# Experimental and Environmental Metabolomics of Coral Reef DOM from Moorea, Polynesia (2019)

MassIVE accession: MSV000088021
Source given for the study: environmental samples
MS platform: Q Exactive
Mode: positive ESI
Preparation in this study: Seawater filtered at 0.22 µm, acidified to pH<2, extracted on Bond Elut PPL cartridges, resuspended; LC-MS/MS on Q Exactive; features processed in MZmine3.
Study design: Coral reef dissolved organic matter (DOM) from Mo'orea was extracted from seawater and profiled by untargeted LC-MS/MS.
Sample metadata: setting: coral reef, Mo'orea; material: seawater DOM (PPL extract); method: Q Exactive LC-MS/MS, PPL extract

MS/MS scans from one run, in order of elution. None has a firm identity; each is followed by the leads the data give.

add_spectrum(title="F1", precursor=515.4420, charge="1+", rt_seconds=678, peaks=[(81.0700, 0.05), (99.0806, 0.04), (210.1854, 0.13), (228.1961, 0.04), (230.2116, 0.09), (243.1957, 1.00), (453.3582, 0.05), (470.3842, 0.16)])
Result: Losses from the precursor: C2H7N to 470.3842. Ranked ion formulas (unconfirmed): C29H59N2O5+, score 0.64. Assuming C29H59N2O5+: main product ions: 470.3842 C27H52NO5+, 243.1957 C14H27O3+, 230.2116 C13H28NO2+, 228.1961 C13H26NO2+, 210.1854 C13H24NO+, 99.0806 C6H11O+, 81.0700 C6H9+. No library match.

add_spectrum(title="F2", precursor=427.3897, charge="1+", rt_seconds=678, peaks=[(81.0701, 0.08, "C6H9+"), (95.0857, 0.11, "C7H11+"), (107.0856, 0.04, "C8H11+"), (109.1011, 0.06, "C8H13+"), (111.1169, 0.04, "C8H15+"), (119.0858, 0.05, "C9H11+"), (133.1017, 0.05, "C10H13+"), (156.1017, 0.05, "C8H14NO2+"), (175.1482, 0.16, "C13H19+"), (193.1590, 0.13, "C13H21O+"), (211.1697, 0.07, "C13H23O2+"), (228.1961, 1.00, "C13H26NO2+ (loss of C12H25NO)")])
Result: Ion formula probably C25H51N2O3+. Another ion of the same compound would help confirm this. Confidence 0.86.

add_spectrum(title="F3", precursor=470.3843, charge="1+", rt_seconds=679, peaks=[(81.0701, 0.13, "C6H9+"), (85.0650, 0.05, "C5H9O+"), (93.0701, 0.07, "C7H9+"), (95.0856, 0.07, "C7H11+"), (99.0804, 0.08, "C6H11O+"), (107.0857, 0.05, "C8H11+"), (109.1011, 0.07, "C8H13+"), (111.1169, 0.08, "C8H15+"), (119.0855, 0.05, "C9H11+"), (133.1012, 0.04, "C10H13+"), (137.1328, 0.04, "C10H17+"), (145.1224, 0.04, "C8H17O2+"), (147.1169, 0.04, "C11H15+"), (151.1114, 0.05, "C10H15O+"), (173.1327, 0.05, "C13H17+"), (210.1854, 0.10, "C13H24NO+"), (228.1965, 0.04, "C13H26NO2+"), (230.2115, 0.08, "C13H28NO2+"), (231.1746, 0.06, "C16H23O+"), (243.1956, 1.00, "C14H27O3+")])
Result: Ion formula probably C27H52NO5+. Confidence 0.88.

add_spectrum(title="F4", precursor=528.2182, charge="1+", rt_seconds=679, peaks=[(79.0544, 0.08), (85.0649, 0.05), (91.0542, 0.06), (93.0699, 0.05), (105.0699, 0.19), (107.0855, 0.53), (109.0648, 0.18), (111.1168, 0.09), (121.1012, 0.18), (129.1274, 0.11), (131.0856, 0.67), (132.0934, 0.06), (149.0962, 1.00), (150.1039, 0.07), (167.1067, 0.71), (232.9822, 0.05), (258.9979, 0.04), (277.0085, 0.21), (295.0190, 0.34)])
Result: Fragments with one fitting formula: 167.1067 C10H15O2+, 149.0962 C10H13O+, 131.0856 C10H11+, 129.1274 C8H17O+, 121.1012 C9H13+, 111.1168 C8H15+, 109.0648 C7H9O+, 107.0855 C8H11+, 105.0699 C8H9+, 93.0699 C7H9+, 91.0542 C7H7+, 79.0544 C6H7+. Ranked ion formulas (unconfirmed): C23H34N3O11+, score 0.11. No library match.

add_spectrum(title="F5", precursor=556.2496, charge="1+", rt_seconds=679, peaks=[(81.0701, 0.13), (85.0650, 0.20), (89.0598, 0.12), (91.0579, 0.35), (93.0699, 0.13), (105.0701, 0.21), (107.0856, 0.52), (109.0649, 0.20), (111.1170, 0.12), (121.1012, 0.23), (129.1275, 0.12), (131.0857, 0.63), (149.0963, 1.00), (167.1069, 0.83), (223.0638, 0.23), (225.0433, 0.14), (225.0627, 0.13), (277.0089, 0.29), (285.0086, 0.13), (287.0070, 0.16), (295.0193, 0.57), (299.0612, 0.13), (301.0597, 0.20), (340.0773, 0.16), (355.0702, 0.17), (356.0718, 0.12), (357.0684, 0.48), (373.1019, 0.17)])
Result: Fragments with one fitting formula: 167.1069 C10H15O2+, 149.0963 C10H13O+, 131.0857 C10H11+, 129.1275 C8H17O+, 121.1012 C9H13+, 111.1170 C8H15+, 109.0649 C7H9O+, 107.0856 C8H11+, 105.0701 C8H9+, 93.0699 C7H9+, 89.0598 C4H9O2+, 85.0650 C5H9O+, 81.0701 C6H9+. No formula scored well. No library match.

add_spectrum(title="F6", precursor=462.3792, charge="1+", rt_seconds=681, peaks=[(95.0856, 0.05, "C7H11+"), (109.1012, 0.05, "C8H13+"), (111.1169, 1.00, "C8H15+"), (119.0856, 0.04, "C9H11+"), (137.0962, 0.08, "C9H13O+"), (199.1693, 0.59, "C12H23O2+"), (201.1481, 0.04, "C11H21O3+"), (214.1802, 0.12, "C12H24NO2+"), (280.0192, 0.06)])
Result: Ion formula probably C25H52NO6+. This scan alone may not settle the call. Confidence 0.71.

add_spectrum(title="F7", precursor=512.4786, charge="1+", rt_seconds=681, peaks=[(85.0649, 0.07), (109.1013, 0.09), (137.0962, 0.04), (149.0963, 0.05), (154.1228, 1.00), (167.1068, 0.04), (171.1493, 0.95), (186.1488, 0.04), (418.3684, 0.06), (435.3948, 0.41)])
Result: Ranked ion formulas (unconfirmed): C30H62N3O3+, score 0.59. Assuming C30H62N3O3+: fragments: 435.3948 C27H51N2O2+, 186.1488 C10H20NO2+, 171.1493 C9H19N2O+, 167.1068 C10H15O2+, 154.1228 C9H16NO+, 149.0963 C10H13O+, 137.0962 C9H13O+, 109.1013 C8H13+, 85.0649 C5H9O+. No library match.

add_spectrum(title="F8", precursor=474.3792, charge="1+", rt_seconds=682, peaks=[(81.0701, 0.14, "C6H9+"), (83.0494, 0.04, "C5H7O+"), (85.0649, 0.05, "C5H9O+"), (93.0700, 0.15, "C7H9+"), (95.0856, 0.10, "C7H11+"), (99.0803, 0.07, "C6H11O+"), (105.0698, 0.06, "C8H9+"), (107.0855, 0.10, "C8H11+"), (109.1012, 0.09, "C8H13+"), (111.0805, 0.05, "C7H11O+"), (111.1169, 0.12, "C8H15+"), (119.0856, 0.08, "C9H11+"), (121.1012, 0.06, "C9H13+"), (123.0805, 0.04, "C8H11O+"), (133.1013, 0.09, "C10H13+"), (137.0962, 0.04, "C9H13O+"), (149.0959, 0.05, "C10H13O+"), (151.1119, 0.09, "C10H15O+"), (159.1171, 0.04, "C12H15+"), (167.1067, 0.06, "C10H15O2+"), (185.1327, 0.04, "C14H17+"), (199.1697, 0.05, "C12H23O2+"), (203.1429, 0.05, "C14H19O+"), (243.1957, 1.00, "C14H27O3+"), (397.2969, 0.07), (474.3802, 0.06, "C26H52NO6+ precursor")])
Result: Ion formula probably C26H52NO6+. This scan alone may not settle the call. Confidence 0.74.

add_spectrum(title="F9", precursor=390.3216, charge="1+", rt_seconds=682, peaks=[(75.0443, 0.52, "C3H7O2+"), (81.0701, 0.22, "C6H9+"), (93.0700, 0.11, "C7H9+"), (95.0856, 0.24, "C7H11+"), (97.0649, 0.07, "C6H9O+"), (97.1013, 0.08, "C7H13+"), (107.0856, 0.09, "C8H11+"), (109.1013, 0.69, "C8H13+"), (111.1169, 0.26, "C8H15+"), (119.0856, 0.09, "C9H11+"), (121.1013, 0.20, "C9H13+"), (123.1169, 0.14, "C9H15+"), (125.0964, 0.09, "C8H13O+"), (137.0961, 0.10, "C9H13O+"), (139.1118, 0.88, "C9H15O+"), (155.1067, 0.66, "C9H15O2+"), (157.1223, 0.20, "C9H17O2+"), (171.1381, 0.44, "C10H19O2+"), (173.1173, 1.00, "C9H17O3+"), (183.1382, 0.15, "C11H19O2+"), (186.1492, 0.13, "C10H20NO2+"), (187.1330, 0.49, "C10H19O3+"), (189.1489, 0.18, "C10H21O3+"), (211.1490, 0.28, "C16H19+ (loss of C5H25NO5)"), (213.1487, 0.36, "C12H21O3+ (loss of C9H23NO2)"), (229.1436, 1.00), (261.1694, 0.11, "C13H25O5+ (loss of C8H19N)"), (349.2553, 0.11)])
Result: Ion formula probably C21H44NO5+. Confidence 0.67.

add_spectrum(title="F10", precursor=452.3947, charge="1+", rt_seconds=682, peaks=[(89.0598, 1.00), (133.0860, 0.75), (151.0966, 0.07, "C6H15O4+"), (177.1122, 0.12), (193.1012, 0.05), (195.1231, 0.05, "C8H19O5+"), (239.1491, 0.92, "C10H23O6+")])
Result: [M+NH4]+ of C24H50O6; probably CCCCCCCCCCCCCCOCCOCCOCCOCCOCCO or a near isomer. Likely class: Organooxygen compounds. Confidence 0.74.
Possible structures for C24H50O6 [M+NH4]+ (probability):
  0.74 CCCCCCCCCCCCCCOCCOCCOCCOCCOCCO
  0.26 other

add_spectrum(title="F11", precursor=496.4207, charge="1+", rt_seconds=683, peaks=[(81.0701, 0.07, "C6H9+"), (89.0598, 1.00), (93.0700, 0.06, "C7H9+"), (95.0855, 0.05, "C7H11+"), (107.0854, 0.05, "C8H11+"), (109.1013, 0.04, "C8H13+"), (111.1169, 0.08, "C8H15+"), (119.0853, 0.05, "C9H11+"), (133.0860, 0.66), (153.0914, 0.05, "C9H13O2+"), (154.0866, 0.06, "C8H12NO2+"), (177.1122, 0.17), (195.1230, 0.05, "C8H19O5+"), (283.1754, 0.56, "C12H27O7+")])
Result: Ion C26H58NO7+, likely [M+NH4]+ of C26H54O7; structure open. Confidence 0.88.
Possible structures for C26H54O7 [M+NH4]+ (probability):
  0.30 3,6,9,12,15,18-Hexaoxadotriacontan-1-ol, CCCCCCCCCCCCCCOCCOCCOCCOCCOCCOCCO
  0.07 CCCCCCCCCCCCC(C)OCCOCCOCCOCCOCCOCCO (in silico)
  0.63 other

add_spectrum(title="F12", precursor=429.3213, charge="1+", rt_seconds=683, peaks=[(81.0701, 0.07, "C6H9+"), (99.0806, 0.06, "C6H11O+"), (99.1168, 0.05, "C7H15+"), (145.1225, 0.04, "C8H17O2+"), (221.1538, 0.16, "C14H21O2+"), (222.1572, 0.22), (243.1957, 1.00, "C14H27O3+ (loss of C10H18O3)")])
Result: Ion C24H45O6+, likely [M+H]+ of C24H44O6; structure open. Confidence 0.84.

add_spectrum(title="F13", precursor=325.2562, charge="1+", rt_seconds=684, peaks=[(77.0059, 0.02, "C2H5OS+"), (79.0543, 0.01, "C6H7+"), (81.0701, 0.08, "C6H9+"), (83.0858, 0.03, "C6H11+"), (91.0212, 0.01, "C3H7OS+"), (93.0700, 0.02, "C7H9+"), (95.0856, 0.11, "C7H11+"), (97.1013, 0.04, "C7H13+"), (107.0856, 0.03, "C8H11+"), (109.1013, 0.10, "C8H13+"), (111.1170, 0.02, "C8H15+"), (121.1012, 0.04, "C9H13+"), (123.1169, 0.06, "C9H15+"), (135.1169, 0.04, "C10H15+ (loss of C10H22OS)"), (137.1327, 0.04, "C10H17+ (loss of C10H20OS)"), (149.1327, 0.04, "C11H17+ (loss of C9H20OS)"), (151.1485, 0.02, "C11H19+ (loss of C9H18OS)"), (161.0991, 0.01, "C8H17OS+ (loss of C12H20)"), (163.1483, 0.04, "C12H19+ (loss of C8H18OS)"), (165.1634, 0.02, "C12H21+ (loss of C8H16OS)"), (171.1381, 0.02), (177.1638, 0.03, "C13H21+ (loss of C7H16OS)"), (179.1794, 0.01, "C13H23+ (loss of C7H14OS)"), (191.1803, 0.02, "C14H23+ (loss of C6H14OS)"), (205.1946, 0.02, "C15H25+ (loss of C5H12OS)"), (219.2107, 0.01, "C16H27+ (loss of C4H10OS)"), (275.2732, 0.05, "C20H35+ (loss of H2OS)"), (325.2562, 1.00, "C20H37OS+ precursor")])
Result: Ion formula probably C20H37OS+. Confidence 0.53.

add_spectrum(title="F14", precursor=408.3686, charge="1+", rt_seconds=685, peaks=[(81.0700, 0.09, "C6H9+"), (83.0857, 0.05, "C6H11+"), (85.1014, 0.23, "C6H13+"), (89.0598, 1.00), (93.0700, 0.09, "C7H9+"), (95.0856, 0.07, "C7H11+"), (107.0703, 0.08, "C4H11O3+"), (109.1011, 0.05, "C8H13+"), (111.1167, 0.09, "C8H15+"), (117.0912, 0.04, "C6H13O2+"), (119.0857, 0.09, "C9H11+"), (126.0916, 0.08), (127.0864, 0.06), (133.0860, 0.47), (136.1125, 0.06), (144.1021, 0.06), (144.1383, 0.05), (149.0731, 0.07), (151.0965, 0.07, "C6H15O4+"), (154.1228, 0.31, "C9H16NO+"), (177.1127, 0.09), (195.1228, 0.87, "C8H19O5+"), (229.1592, 0.10), (243.1959, 0.11), (281.0033, 0.04), (391.3422, 0.15, "C22H47O5+ (loss of NH3)")])
Result: Ion formula probably C22H50NO5+. Confidence 0.57.

add_spectrum(title="F15", precursor=488.3949, charge="1+", rt_seconds=687, peaks=[(79.0545, 0.24, "C6H7+"), (81.0701, 0.70, "C6H9+"), (85.0649, 0.31, "C5H9O+"), (89.0599, 0.81), (93.0701, 0.48, "C7H9+"), (95.0856, 0.64, "C7H11+"), (105.0703, 0.29, "C8H9+"), (107.0856, 0.51, "C8H11+"), (109.1013, 0.33, "C8H13+"), (111.1173, 0.25, "C8H15+"), (119.0857, 0.59, "C9H11+"), (121.0648, 0.57, "C8H9O+"), (121.1017, 0.26, "C9H13+"), (125.0963, 0.36, "C8H13O+"), (133.0860, 0.47), (133.1009, 0.40, "C10H13+"), (135.1166, 0.31, "C10H15+"), (137.0963, 0.24, "C9H13O+"), (137.1325, 0.36, "C10H17+"), (149.0961, 0.26, "C10H13O+"), (151.1121, 0.34, "C10H15O+"), (165.0912, 0.51, "C10H13O2+"), (172.1334, 0.38, "C9H18NO2+"), (257.2112, 1.00, "C15H29O3+"), (271.1901, 0.26, "C15H27O4+"), (277.2162, 0.34), (359.2079, 0.40), (471.3319, 0.24)])
Result: Ion formula probably C27H54NO6+. Confidence 0.72.

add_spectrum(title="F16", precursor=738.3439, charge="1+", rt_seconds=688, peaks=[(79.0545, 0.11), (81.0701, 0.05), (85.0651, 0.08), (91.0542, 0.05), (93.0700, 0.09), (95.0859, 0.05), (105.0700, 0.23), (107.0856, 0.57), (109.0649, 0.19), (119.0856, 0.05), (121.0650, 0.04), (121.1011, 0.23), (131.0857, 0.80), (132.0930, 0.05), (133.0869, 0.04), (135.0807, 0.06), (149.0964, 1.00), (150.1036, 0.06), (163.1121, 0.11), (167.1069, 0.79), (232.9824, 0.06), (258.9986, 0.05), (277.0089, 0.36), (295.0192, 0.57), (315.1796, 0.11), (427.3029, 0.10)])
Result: Fragments with one fitting formula: 167.1069 C10H15O2+, 163.1121 C11H15O+, 149.0964 C10H13O+, 135.0807 C9H11O+, 131.0857 C10H11+, 121.1011 C9H13+, 119.0856 C9H11+, 109.0649 C7H9O+, 107.0856 C8H11+, 105.0700 C8H9+, 95.0859 C7H11+, 93.0700 C7H9+, 91.0542 C7H7+, 85.0651 C5H9O+, 81.0701 C6H9+, 79.0545 C6H7+. No formula scored well. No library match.

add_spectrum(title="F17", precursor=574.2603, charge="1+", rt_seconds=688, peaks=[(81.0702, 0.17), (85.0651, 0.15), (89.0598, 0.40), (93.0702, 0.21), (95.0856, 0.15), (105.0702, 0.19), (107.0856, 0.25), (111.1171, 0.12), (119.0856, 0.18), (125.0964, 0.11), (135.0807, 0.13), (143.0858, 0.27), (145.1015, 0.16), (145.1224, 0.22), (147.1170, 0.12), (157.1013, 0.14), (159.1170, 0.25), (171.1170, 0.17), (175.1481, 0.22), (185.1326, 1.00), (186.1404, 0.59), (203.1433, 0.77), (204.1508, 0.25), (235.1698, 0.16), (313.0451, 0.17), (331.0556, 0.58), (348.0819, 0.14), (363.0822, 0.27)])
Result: Fragments with one fitting formula: 171.1170 C13H15+, 159.1170 C12H15+, 157.1013 C12H13+, 147.1170 C11H15+, 145.1224 C8H17O2+, 145.1015 C11H13+, 143.0858 C11H11+, 135.0807 C9H11O+, 125.0964 C8H13O+, 119.0856 C9H11+, 111.1171 C8H15+, 107.0856 C8H11+, 105.0702 C8H9+, 95.0856 C7H11+, 93.0702 C7H9+, 89.0598 C4H9O2+, 85.0651 C5H9O+, 81.0702 C6H9+. Commonly read as 89.0598 (polyethylene glycol unit), though other structures fit. No formula scored well. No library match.

add_spectrum(title="F18", precursor=495.4526, charge="1+", rt_seconds=689, peaks=[(81.0701, 0.09, "C6H9+"), (83.0858, 0.05, "C6H11+"), (91.0543, 0.06, "C7H7+"), (93.0700, 1.00, "C7H9+"), (105.0700, 0.06, "C8H9+"), (107.0856, 0.30, "C8H11+"), (109.1014, 0.05, "C8H13+"), (110.0966, 0.09, "C7H12N+"), (123.1169, 0.35, "C9H15+"), (133.1013, 0.94, "C10H13+"), (150.1277, 0.11, "C10H16N+"), (151.1119, 0.89, "C10H15O+"), (168.1384, 0.22, "C10H18NO+"), (169.1226, 0.09, "C10H17O2+"), (247.2423, 0.05, "C18H31+"), (265.2531, 0.06, "C18H33O+"), (282.2795, 0.34, "C18H36NO+"), (432.3837, 0.05, "C28H50NO2+ (loss of C2H9NO)")])
Result: Ion formula probably C30H59N2O3+. Another ion of the same compound would help confirm this. Confidence 0.82.

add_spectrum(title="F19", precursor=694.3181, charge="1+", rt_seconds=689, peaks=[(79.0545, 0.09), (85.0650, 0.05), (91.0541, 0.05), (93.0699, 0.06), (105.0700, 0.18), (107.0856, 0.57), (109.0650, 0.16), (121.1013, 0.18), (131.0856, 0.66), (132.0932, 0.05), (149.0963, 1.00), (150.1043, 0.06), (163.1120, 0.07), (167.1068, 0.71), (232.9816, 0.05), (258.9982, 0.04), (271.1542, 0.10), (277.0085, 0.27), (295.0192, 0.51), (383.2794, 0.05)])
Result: Fragments with one fitting formula: 167.1068 C10H15O2+, 163.1120 C11H15O+, 149.0963 C10H13O+, 131.0856 C10H11+, 121.1013 C9H13+, 109.0650 C7H9O+, 107.0856 C8H11+, 105.0700 C8H9+, 93.0699 C7H9+, 91.0541 C7H7+, 85.0650 C5H9O+, 79.0545 C6H7+. No formula scored well. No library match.
